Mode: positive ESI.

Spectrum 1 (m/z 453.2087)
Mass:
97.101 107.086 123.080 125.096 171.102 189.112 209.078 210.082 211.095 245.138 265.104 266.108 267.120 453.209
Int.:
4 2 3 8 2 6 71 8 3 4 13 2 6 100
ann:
[C7H13+] - - - - [C9H17O4+] [C9H14NaO4+] - - - [C12H18NaO5+] - [C12H20NaO5+] [C21H34NaO9+ (precursor)]
Result: Ion C21H34NaO9+, likely [M+Na]+ of C21H34O9; structure open. Estimated probability 0.89. Elutes at 218 s.

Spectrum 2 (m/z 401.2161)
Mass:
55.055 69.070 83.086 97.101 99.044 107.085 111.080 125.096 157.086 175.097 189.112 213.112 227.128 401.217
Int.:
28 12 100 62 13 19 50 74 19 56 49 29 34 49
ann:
[C4H7+] [C5H9+] [C6H11+] [C7H13+] [C5H7O2+] [C8H11+] [C7H11O+] - [C8H13O3+] [C8H15O4+] [C9H17O4+] [C11H17O4+] [C12H19O4+] [C20H33O8+ (precursor)]
Result: Ion formula probably C20H33O8+. Estimated probability 0.70. Elutes at 218 s.

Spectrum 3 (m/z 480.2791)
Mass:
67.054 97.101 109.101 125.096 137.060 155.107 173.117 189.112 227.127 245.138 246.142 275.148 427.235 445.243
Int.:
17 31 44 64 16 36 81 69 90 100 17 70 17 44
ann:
[C5H7+] [C7H13+] [C8H13+] - [C8H9O2+] [C9H15O2+] [C9H17O3+] [C9H17O4+] [C12H19O4+] [C12H21O5+] - [C13H23O6+] [C22H35O8+ (2 H2O + NH3 lost)] [C22H37O9+ (H2O + NH3 lost)]
Result: Ion formula probably C22H42NO10+. Elutes at 219 s.

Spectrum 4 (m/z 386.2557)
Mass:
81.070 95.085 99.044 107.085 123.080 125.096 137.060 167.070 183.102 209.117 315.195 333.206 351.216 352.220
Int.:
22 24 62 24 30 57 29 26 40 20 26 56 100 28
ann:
[C6H9+] [C7H11+] [C5H7O2+] [C8H11+] - - [C8H9O2+] [C9H11O3+] [C10H15O3+] [C12H17O3+] [C20H27O3+ (H9NO3 lost)] [C20H29O4+ (2 H2O + NH3 lost)] [C20H31O5+ (H2O + NH3 lost)] -
Result: Ion C20H36NO6+, likely [M+NH4]+ of C20H32O6; structure open. A better scan would help confirm this. Estimated probability 0.88. Elutes at 219 s.

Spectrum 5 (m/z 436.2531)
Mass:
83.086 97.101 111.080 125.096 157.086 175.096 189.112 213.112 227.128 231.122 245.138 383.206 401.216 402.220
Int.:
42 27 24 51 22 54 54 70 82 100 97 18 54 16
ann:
[C6H11+] [C7H13+] [C7H11O+] - [C8H13O3+] [C8H15O4+] [C9H17O4+] [C11H17O4+] [C12H19O4+] [C11H19O5+] [C12H21O5+] [C20H31O7+ (2 H2O + NH3 lost)] [C20H33O8+ (H2O + NH3 lost)] -
Result: Ion formula probably C20H38NO9+. Elutes at 219 s.

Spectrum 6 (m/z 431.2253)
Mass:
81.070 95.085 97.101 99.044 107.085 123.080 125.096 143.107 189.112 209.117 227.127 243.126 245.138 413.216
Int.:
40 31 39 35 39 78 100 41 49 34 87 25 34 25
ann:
[C6H9+] [C7H11+] [C7H13+] [C5H7O2+] [C8H11+] - - [C8H15O2+] [C9H17O4+] [C12H17O3+] [C12H19O4+] - [C12H21O5+] [C21H33O8+ (H2O lost)]
Result: Ion formula probably C21H35O9+. Elutes at 220 s.

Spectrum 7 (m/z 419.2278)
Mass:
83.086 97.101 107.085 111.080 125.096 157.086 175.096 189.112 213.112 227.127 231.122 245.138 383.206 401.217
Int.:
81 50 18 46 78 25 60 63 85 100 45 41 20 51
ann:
[C6H11+] [C7H13+] [C8H11+] [C7H11O+] - [C8H13O3+] [C8H15O4+] [C9H17O4+] [C11H17O4+] [C12H19O4+] [C11H19O5+] [C12H21O5+] [C20H31O7+ (2 H2O lost)] [C20H33O8+ (H2O lost)]
Result: Ion formula probably C20H35O9+. Elutes at 220 s.

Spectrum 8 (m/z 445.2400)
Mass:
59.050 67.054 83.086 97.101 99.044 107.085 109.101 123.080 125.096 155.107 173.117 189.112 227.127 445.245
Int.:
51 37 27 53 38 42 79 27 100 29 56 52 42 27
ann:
[C3H7O+] [C5H7+] [C6H11+] [C7H13+] [C5H7O2+] [C8H11+] [C8H13+] - - [C9H15O2+] [C9H17O3+] [C9H17O4+] [C12H19O4+] [C22H37O9+ (precursor)]
Result: Ion C22H37O9+, likely [M+H]+ of C22H36O9; structure open. Estimated probability 0.70. Elutes at 220 s.

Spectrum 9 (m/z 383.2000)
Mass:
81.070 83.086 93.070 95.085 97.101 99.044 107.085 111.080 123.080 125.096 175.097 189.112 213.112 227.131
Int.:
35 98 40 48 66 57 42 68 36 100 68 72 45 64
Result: Small ions: 107.085 C8H11+, 97.101 C7H13+, 95.085 C7H11+, 93.070 C7H9+, 83.086 C6H11+, 81.070 C6H9+. Ranked ion formulas (unconfirmed): C19H31N2O4S+ (score 0.19, explains 94%). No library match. Elutes at 221 s.

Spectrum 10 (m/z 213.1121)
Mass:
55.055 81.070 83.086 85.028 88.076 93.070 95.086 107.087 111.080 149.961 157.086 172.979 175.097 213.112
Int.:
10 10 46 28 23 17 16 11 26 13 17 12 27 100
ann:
[C4H7+] [C6H9+] [C6H11+] [C4H5O2+] - [C7H9+] [C7H11+] [C8H11+] [C7H11O+] - [C8H13O3+ (C3H4O lost)] - [C8H15O4+ (C3H2 lost)] [C11H17O4+ (precursor)]
Result: Ion C11H17O4+, likely [M+H]+ of C11H16O4; structure open. Estimated probability 0.76. Elutes at 221 s.
Structure candidates for C11H16O4 [M+H]+, most likely first: 8-oxo-8-prop-2-ynoxyoctanoic acid, C#CCOC(=O)CCCCCCC(=O)O: 39%; other: 61%

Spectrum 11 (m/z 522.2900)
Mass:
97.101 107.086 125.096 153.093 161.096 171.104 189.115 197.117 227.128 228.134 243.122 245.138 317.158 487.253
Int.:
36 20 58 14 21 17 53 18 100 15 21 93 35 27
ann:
[C7H13+] [C8H11+] - - [C11H13O+] - - [C11H17O3+] [C12H19O4+] - [C12H19O5+] [C12H21O5+] [C15H25O7+] [C24H39O10+ (H2O + NH3 lost)]
Result: Ion formula probably C24H44NO11+. Estimated probability 0.88. Elutes at 222 s.

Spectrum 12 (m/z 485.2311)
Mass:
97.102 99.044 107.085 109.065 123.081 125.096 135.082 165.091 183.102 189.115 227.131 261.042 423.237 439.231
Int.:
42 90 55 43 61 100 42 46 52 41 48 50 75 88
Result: Small ions: 107.085 C8H11+, 97.102 C7H13+. No formula scored well. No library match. Elutes at 222 s.

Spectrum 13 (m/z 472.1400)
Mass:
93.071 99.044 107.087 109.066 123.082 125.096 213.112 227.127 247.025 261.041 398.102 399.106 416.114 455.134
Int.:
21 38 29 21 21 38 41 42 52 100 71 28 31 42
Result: Small ions: 109.066 C7H9O+, 107.087 C8H11+, 93.071 C7H9+. No formula scored well. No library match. Elutes at 222 s.

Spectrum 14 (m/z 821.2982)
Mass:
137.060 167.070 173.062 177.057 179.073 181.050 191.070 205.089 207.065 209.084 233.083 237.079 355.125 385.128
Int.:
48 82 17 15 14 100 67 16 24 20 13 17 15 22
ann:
[C8H9O2+] [C9H11O3+] - - - [C9H9O4+] [C11H11O3+] - [C11H11O4+] - - - [C13H23O11+] [C21H21O7+]
Result: Ion formula probably C43H49O16+. Estimated probability 0.78. Elutes at 222 s.

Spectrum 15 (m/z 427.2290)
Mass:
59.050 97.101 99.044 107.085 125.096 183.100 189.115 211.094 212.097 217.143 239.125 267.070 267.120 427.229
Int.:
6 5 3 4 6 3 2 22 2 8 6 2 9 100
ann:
[C3H7O+] [C7H13+] [C5H7O2+] [C8H11+] - - - [C9H16NaO4+] - [C11H21O4+] [C11H20NaO4+] - [C12H20NaO5+] [C20H36NaO8+ (precursor)]
Result: Ion formula probably C20H36NaO8+. Elutes at 223 s.

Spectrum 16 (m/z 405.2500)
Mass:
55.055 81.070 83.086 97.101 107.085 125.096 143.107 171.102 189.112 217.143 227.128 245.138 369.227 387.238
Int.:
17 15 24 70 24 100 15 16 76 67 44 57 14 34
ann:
[C4H7+] [C6H9+] [C6H11+] [C7H13+] [C8H11+] - [C8H15O2+] [C9H15O3+] [C9H17O4+] [C11H21O4+] [C12H19O4+] [C12H21O5+] [C20H33O6+ (2 H2O lost)] [C20H35O7+ (H2O lost)]
Result: Ion formula probably C20H37O8+. Elutes at 223 s.

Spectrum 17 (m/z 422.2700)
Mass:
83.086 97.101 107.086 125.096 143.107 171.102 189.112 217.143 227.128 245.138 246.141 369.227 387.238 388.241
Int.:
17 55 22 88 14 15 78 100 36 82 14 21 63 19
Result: Small ions: 107.086 C8H11+, 97.101 C7H13+, 83.086 C6H11+. No formula scored well. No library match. Elutes at 223 s.

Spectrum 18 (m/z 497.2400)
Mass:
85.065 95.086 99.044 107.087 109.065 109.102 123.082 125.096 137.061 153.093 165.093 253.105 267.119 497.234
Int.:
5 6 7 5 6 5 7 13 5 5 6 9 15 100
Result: Small ions: 109.102 C8H13+, 107.087 C8H11+, 95.086 C7H11+, 85.065 C5H9O+. No formula scored well. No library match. Elutes at 224 s.

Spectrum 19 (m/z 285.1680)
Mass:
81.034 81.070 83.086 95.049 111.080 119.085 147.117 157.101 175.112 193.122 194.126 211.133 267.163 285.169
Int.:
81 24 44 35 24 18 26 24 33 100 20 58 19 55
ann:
[C5H5O+] [C6H9+] [C6H11+] [C6H7O+] [C7H11O+] [C9H11+] [C11H15+] [C12H13+] [C12H15O+] [C12H17O2+ (C3H8O3 lost)] - [C12H19O3+ (C3H6O2 lost)] - [C15H25O5+ (precursor)]
Result: Ion C15H25O5+, likely [M+H]+ of C15H24O5; structure open. Class: Fatty Acyls. Estimated probability 0.72. Elutes at 224 s.
Structure candidates for C15H24O5 [M+H]+, most likely first: O=C(CCCCCCCc1ccco1)OCC(O)CO (in silico): 11%; CCC=CCC1C(=O)CCC1CC(=O)OCC(O)CO: 10%; other: 79%

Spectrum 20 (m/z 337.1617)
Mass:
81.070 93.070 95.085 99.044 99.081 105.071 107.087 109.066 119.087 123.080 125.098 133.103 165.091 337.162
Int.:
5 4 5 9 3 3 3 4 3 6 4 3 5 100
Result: Small ions: 109.066 C7H9O+, 107.087 C8H11+, 105.071 C8H9+, 99.081 C6H11O+, 95.085 C7H11+, 93.070 C7H9+, 81.070 C6H9+. No formula scored well. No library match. Elutes at 224 s.

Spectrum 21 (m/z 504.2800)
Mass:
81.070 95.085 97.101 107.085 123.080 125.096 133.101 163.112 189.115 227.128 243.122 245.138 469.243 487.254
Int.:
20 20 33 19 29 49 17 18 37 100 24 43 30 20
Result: Mass differences fit NH3 to 487.254, H2O + NH3 to 469.243. Ranked ion formulas (unconfirmed): C24H42NO10+ (score 0.66, explains 100%). If right, neutral C24H38O10, [M+NH4]+. If C24H42NO10+: fragment formulas: 487.254 C24H39O10+, 469.243 C24H37O9+, 245.138 C12H21O5+, 243.122 C12H19O5+, 227.128 C12H19O4+, 163.112 C11H15O+, 133.101 C10H13+, 107.085 C8H11+, 97.101 C7H13+, 95.085 C7H11+, 81.070 C6H9+. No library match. Elutes at 225 s.

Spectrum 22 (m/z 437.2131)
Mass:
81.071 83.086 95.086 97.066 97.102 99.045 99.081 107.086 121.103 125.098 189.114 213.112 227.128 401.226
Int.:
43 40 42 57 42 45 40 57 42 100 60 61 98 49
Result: Small ions: 107.086 C8H11+, 99.081 C6H11O+, 99.045 C5H7O2+, 97.102 C7H13+, 97.066 C6H9O+, 95.086 C7H11+, 83.086 C6H11+, 81.071 C6H9+. No formula scored well. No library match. Elutes at 226 s.

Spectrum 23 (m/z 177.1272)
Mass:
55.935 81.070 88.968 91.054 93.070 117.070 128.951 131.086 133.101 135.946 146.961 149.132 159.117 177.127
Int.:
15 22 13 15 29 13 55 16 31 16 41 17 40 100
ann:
- [C6H9+ (C6H8O lost)] - [C7H7+ (C5H10O lost)] [C7H9+ (C5H8O lost)] [C9H9+ (C3H8O lost)] - [C10H11+ (C2H6O lost)] [C10H13+ (C2H4O lost)] - - [C11H17+ (CO lost)] [C12H15+ (H2O lost)] [C12H17O+ (precursor)]
Result: The ion is C12H17O+. Estimated probability 1.00. Elutes at 226 s.

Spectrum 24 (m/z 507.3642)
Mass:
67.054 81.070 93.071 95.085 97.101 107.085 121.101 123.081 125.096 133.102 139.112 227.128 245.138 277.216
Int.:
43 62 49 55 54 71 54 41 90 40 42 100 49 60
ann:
[C5H7+] [C6H9+] [C7H9+] [C7H11+] [C7H13+] [C8H11+] [C9H13+] - - [C10H13+] [C9H15O+] [C12H19O4+] [C12H21O5+] [C18H29O2+]
Result: Ion formula probably C30H51O6+. A better scan would help confirm this. Estimated probability 0.76. Elutes at 226 s.

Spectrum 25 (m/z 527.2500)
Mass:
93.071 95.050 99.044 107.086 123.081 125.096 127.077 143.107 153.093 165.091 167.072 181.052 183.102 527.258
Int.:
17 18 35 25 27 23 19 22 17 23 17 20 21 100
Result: Small ions: 107.086 C8H11+, 95.050 C6H7O+, 93.071 C7H9+. No formula scored well. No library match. Elutes at 227 s.

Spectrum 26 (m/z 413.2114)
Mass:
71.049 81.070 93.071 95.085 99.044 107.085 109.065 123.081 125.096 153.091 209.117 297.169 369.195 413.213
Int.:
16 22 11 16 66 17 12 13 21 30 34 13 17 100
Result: Ranked ion formulas (unconfirmed): C28H29O3+ (score 0.54, explains 90%). If C28H29O3+: peaks explained: 209.117 C12H17O3+, 153.091 C9H13O2+, 109.065 C7H9O+, 107.085 C8H11+, 99.044 C5H7O2+, 95.085 C7H11+, 93.071 C7H9+, 81.070 C6H9+, 71.049 C4H7O+. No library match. Elutes at 227 s.

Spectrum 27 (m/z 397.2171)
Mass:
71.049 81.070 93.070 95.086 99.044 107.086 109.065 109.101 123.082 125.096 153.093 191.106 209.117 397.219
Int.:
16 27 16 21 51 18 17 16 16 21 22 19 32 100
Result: Small ions: 109.101 C8H13+, 107.086 C8H11+, 95.086 C7H11+, 93.070 C7H9+, 81.070 C6H9+. No formula scored well. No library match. Elutes at 227 s.

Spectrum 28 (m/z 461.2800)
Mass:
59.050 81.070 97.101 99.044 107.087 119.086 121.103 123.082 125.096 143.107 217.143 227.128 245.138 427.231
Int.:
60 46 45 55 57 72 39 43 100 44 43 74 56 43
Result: Small ions: 119.086 C9H11+, 107.087 C8H11+, 97.101 C7H13+, 81.070 C6H9+, 59.050 C3H7O+. No formula scored well. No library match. Elutes at 227 s.

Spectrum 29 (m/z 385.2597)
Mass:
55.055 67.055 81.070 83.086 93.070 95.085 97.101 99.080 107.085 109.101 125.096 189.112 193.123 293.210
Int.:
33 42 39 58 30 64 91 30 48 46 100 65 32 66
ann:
[C4H7+] [C5H7+] [C6H9+] [C6H11+] [C7H9+] [C7H11+] [C7H13+] [C6H11O+] [C8H11+] [C8H13+] - [C9H17O4+] [C12H17O2+] [C18H29O3+ (C3H8O3 lost)]
Result: Ion formula probably C21H37O6+. Estimated probability 0.74. Elutes at 228 s.

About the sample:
Species: Homo sapiens
Acquired on: Q Exactive
Preparation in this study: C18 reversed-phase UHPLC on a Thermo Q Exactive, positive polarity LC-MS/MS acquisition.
Method: C18 RP-UHPLC, positive mode, Q Exactive
Material: feces
Title: ONR HumanStudy
